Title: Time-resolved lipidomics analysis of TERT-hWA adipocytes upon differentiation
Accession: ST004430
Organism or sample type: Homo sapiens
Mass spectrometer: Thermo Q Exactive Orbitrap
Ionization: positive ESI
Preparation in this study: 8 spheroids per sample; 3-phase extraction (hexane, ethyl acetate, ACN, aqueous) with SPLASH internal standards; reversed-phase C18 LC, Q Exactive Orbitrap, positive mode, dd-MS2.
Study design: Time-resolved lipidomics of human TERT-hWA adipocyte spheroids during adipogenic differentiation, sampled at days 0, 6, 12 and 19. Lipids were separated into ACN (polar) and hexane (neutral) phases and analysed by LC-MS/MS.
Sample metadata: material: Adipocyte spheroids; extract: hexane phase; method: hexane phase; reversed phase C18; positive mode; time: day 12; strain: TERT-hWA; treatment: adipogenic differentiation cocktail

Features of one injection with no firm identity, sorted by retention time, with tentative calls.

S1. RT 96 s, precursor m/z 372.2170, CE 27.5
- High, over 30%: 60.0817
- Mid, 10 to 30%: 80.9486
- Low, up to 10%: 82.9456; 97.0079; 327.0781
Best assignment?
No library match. Tentative formulas, best first: C22H30NO4+ (38% of fragment height). By mass alone: 60.0817 C3H10N+. The spectrum may be mixed.

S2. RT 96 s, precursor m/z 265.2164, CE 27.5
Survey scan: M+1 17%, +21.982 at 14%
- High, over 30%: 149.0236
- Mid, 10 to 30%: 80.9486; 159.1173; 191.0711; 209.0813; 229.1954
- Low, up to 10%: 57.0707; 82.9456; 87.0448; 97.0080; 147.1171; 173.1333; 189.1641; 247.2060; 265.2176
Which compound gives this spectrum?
The ion is C17H29O2+. This scan alone may not settle the call. Much of the strong signal is not assigned to this ion.

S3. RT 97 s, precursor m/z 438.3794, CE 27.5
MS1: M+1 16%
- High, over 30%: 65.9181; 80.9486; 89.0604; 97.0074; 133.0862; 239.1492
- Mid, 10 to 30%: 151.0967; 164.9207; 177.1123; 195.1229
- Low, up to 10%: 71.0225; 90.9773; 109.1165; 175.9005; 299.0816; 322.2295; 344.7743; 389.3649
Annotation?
Ion C23H52NO6+, likely [M+NH4]+ of C23H48O6; structure open. Class: Organooxygen compounds.
Annotated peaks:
151.0967 = C6H15O4+
195.1229 = C8H19O5+
239.1492 = C10H23O6+
Ranked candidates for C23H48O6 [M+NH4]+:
2-[2-[2-[2-(2-tridecoxyethoxy)ethoxy]ethoxy]ethoxy]ethanol, CCCCCCCCCCCCCOCCOCCOCCOCCOCCO, p=0.30
CCCCCCCCCCCC(C)OCCOCCOCCOCCOCCO (in silico), p=0.05
not listed, p=0.65

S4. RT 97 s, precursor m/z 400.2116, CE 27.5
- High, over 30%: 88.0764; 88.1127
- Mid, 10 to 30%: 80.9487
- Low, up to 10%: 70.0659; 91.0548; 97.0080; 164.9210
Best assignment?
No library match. Tentative formulas, best first: C23H30NO5+ (59% of fragment height). Under C23H30NO5+: fragment formulas: 91.0548 C7H7+, 88.1127 C5H14N+, 88.0764 C4H10NO+, 70.0659 C4H8N+. The spectrum may be mixed.

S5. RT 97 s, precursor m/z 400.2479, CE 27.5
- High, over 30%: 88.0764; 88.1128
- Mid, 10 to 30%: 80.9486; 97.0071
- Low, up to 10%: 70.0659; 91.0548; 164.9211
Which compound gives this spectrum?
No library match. Tentative formulas, best first: C24H34NO4+ (53% of fragment height). Under C24H34NO4+: assigned ions: 91.0548 C7H7+, 88.1128 C5H14N+, 88.0764 C4H10NO+, 70.0659 C4H8N+. The spectrum may be mixed.

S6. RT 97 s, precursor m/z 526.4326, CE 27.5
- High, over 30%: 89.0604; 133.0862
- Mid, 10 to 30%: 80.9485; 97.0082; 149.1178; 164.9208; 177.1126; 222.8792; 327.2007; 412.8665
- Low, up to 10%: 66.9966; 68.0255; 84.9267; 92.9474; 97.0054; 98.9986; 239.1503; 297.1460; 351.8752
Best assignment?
Ion C27H60NO8+, likely [M+NH4]+ of C27H56O8; structure open. Class: Organooxygen compounds.
Annotated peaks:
149.1178 = C7H17O3+
239.1503 = C10H23O6+
Ranked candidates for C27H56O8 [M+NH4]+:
CCCCCCCCCCCCCOCCOCCOCCOCCOCCOCCOCCO, p=0.44
CC(C)CCCCCCCCCCOCCOCCOCCOCCOCCOCCOCCO, p=0.08
not listed, p=0.48

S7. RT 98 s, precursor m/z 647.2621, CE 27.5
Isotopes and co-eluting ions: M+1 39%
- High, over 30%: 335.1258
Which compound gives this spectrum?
Tentatively Benzyl butyl phthalate, CCCCOC(=O)c1ccccc1C(=O)OCc1ccccc1 or a related isomer (C19H20O4, [2M+Na]+). Class: Benzene and substituted derivatives. This ion alone may not settle the call.
Annotated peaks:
335.1258 = C19H20NaO4+

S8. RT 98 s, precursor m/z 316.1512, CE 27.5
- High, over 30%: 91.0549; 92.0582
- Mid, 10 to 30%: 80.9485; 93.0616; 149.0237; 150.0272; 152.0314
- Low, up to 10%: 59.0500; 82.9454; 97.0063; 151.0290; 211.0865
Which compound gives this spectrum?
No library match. Tentative formulas, best first: C13H22N3O6+ (65% of fragment height). By mass alone: 91.0549 C7H7+, 59.0500 C3H7O+.

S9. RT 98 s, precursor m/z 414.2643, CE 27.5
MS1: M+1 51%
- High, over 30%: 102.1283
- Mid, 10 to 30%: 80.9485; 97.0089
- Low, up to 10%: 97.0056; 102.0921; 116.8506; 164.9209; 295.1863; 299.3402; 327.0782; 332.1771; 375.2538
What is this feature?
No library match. Tentative formulas, best first: C25H36NO4+ (37% of fragment height). By mass alone: 102.1283 C6H16N+, 102.0921 C5H12NO+.

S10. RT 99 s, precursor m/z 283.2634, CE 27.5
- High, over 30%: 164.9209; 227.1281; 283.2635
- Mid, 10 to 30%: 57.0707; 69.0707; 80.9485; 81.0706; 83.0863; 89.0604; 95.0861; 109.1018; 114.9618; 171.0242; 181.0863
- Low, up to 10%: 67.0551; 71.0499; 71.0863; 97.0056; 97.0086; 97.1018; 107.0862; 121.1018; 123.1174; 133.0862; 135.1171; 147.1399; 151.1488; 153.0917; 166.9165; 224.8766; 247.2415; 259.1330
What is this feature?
Ion C18H35O2+, likely [M+H]+ of C18H34O2; structure open. Much of the strong signal is not assigned to this ion.

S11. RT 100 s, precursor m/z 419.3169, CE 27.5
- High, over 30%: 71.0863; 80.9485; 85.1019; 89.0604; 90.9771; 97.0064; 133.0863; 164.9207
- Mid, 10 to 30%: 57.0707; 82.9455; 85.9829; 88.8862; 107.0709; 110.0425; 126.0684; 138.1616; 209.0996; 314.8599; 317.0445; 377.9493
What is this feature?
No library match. Formula: undetermined. By mass alone: 133.0863 C6H13O3+, 107.0709 C4H11O3+, 89.0604 C4H9O2+, 85.1019 C6H13+, 71.0863 C5H11+, 57.0707 C4H9+.

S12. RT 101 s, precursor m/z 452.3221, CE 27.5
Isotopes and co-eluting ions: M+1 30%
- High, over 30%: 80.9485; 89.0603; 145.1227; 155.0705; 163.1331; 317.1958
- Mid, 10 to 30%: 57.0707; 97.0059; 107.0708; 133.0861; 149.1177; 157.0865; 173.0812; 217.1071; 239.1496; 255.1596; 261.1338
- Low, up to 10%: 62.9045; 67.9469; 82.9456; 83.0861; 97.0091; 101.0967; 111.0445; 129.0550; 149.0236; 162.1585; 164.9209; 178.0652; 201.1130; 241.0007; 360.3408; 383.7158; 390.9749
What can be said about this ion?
Likely Bis[2-(2-butoxyethoxy)ethyl] hexandioate, CCCCOCCOCCOC(=O)CCCCC(=O)OCCOCCOCCCC (C22H42O8, [M+NH4]+).
Annotated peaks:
57.0707 = C4H9+ (piece *CCCC)
83.0861 = C6H11+
89.0603 = C4H9O2+
101.0967 = C6H13O+ (piece *CCOCCCC)
107.0708 = C4H11O3+
111.0445 = C6H7O2+
129.0550 = C6H9O3+
133.0861 = C6H13O3+
145.1227 = C8H17O2+ (piece *CCOCCOCCCC)
149.0236 = C8H5O3+
149.1177 = C7H17O3+
155.0705 = C8H11O3+
157.0865 = C8H13O3+
163.1331 = C8H19O3+ (piece *OCCOCCOCCCC)
173.0812 = C8H13O4+
201.1130 = C10H17O4+
217.1071 = C10H17O5+
239.1496 = C10H23O6+
Ranked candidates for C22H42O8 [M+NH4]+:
Bis[2-(2-butoxyethoxy)ethyl] hexandioate, CCCCOCCOCCOC(=O)CCCCC(=O)OCCOCCOCCCC, p=0.70
not listed, p=0.30

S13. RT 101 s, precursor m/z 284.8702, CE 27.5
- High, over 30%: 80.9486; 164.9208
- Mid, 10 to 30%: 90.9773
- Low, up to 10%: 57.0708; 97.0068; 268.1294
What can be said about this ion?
Reads as inorganic or metal-containing ion. The spectrum may be mixed.

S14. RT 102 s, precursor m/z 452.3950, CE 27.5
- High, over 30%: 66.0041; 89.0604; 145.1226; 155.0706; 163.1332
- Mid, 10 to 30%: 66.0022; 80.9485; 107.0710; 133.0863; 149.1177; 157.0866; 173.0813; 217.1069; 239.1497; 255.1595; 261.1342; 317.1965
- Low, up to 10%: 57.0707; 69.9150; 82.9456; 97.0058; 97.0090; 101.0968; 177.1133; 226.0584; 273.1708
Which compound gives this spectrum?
Ion C24H54NO6+, likely [M+NH4]+ of C24H50O6; structure open. The spectrum may be mixed.
Annotated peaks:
57.0707 = C4H9+
101.0968 = C6H13O+
107.0710 = C4H11O3+
145.1226 = C8H17O2+
149.1177 = C7H17O3+
155.0706 = C8H11O3+
157.0866 = C8H13O3+
163.1332 = C8H19O3+
173.0813 = C8H13O4+
239.1497 = C10H23O6+
Ranked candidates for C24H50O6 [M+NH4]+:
CCCCCCCCCCCCCCOCCOCCOCCOCCOCCO, p=0.19
CCCCCCCCCCOCCOCCOCCOCCOCCOCCCC, p=0.09
not listed, p=0.72

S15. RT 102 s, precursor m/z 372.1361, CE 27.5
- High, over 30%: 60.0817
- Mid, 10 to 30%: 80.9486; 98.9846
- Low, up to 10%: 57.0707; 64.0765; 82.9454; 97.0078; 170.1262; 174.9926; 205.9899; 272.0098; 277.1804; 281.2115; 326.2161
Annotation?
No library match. Formula: undetermined. By mass alone: 60.0817 C3H10N+, 57.0707 C4H9+. The spectrum may be mixed.

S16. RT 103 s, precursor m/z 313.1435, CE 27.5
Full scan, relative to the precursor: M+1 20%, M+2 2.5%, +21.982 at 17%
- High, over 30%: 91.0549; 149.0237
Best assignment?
[M+H]+ of C19H20O4; probably Benzyl butyl phthalate, CCCCOC(=O)c1ccccc1C(=O)OCc1ccccc1 or a near isomer. Class: Benzene and substituted derivatives.
Annotated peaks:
91.0549 = C7H7+
149.0237 = C8H5O3+
Ranked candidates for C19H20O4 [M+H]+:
Benzyl butyl phthalate, CCCCOC(=O)c1ccccc1C(=O)OCc1ccccc1, p=0.82
not listed, p=0.18
